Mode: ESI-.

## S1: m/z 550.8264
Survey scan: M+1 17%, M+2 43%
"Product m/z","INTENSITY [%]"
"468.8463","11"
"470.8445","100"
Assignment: Reads as inorganic or metal-containing ion. (p = 0.80).

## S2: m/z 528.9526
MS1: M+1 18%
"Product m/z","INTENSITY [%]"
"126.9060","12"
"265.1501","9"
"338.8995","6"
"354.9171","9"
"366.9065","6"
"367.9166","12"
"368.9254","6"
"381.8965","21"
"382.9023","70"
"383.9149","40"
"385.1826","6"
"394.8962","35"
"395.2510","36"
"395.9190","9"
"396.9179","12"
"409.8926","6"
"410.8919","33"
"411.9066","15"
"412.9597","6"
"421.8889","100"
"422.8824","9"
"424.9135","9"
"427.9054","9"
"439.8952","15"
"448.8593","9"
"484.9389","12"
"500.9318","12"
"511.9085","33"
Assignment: Reads as inorganic or metal-containing ion. This scan alone may not settle the call. (p = 0.78).

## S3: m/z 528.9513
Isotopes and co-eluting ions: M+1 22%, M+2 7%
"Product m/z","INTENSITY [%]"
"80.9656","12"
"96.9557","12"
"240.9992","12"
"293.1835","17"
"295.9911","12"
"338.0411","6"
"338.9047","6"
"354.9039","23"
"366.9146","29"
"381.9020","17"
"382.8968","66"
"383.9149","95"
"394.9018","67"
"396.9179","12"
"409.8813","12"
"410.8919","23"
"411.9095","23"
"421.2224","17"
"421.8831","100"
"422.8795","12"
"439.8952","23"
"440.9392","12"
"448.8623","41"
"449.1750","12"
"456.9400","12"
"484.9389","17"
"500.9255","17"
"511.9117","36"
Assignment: Reads as inorganic or metal-containing ion. This scan alone may not settle the call. (p = 0.78).

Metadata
Source: Haliotis discus hannai
Instrument: ABI Sciex 5600 TripleTOF
Method: negative ion mode, HILIC
Material: hepatopancreas
Treatment: 31 °C acute heat for 3 hours
Acclimation: 30 °C for 62 days
Sample metadata: heat exposure: group H exposure to 31°C for 3hours; chromatography: HILIC; Acquity UPLC BEH Amide (100 x 2.1mm, 1.7µm)
Data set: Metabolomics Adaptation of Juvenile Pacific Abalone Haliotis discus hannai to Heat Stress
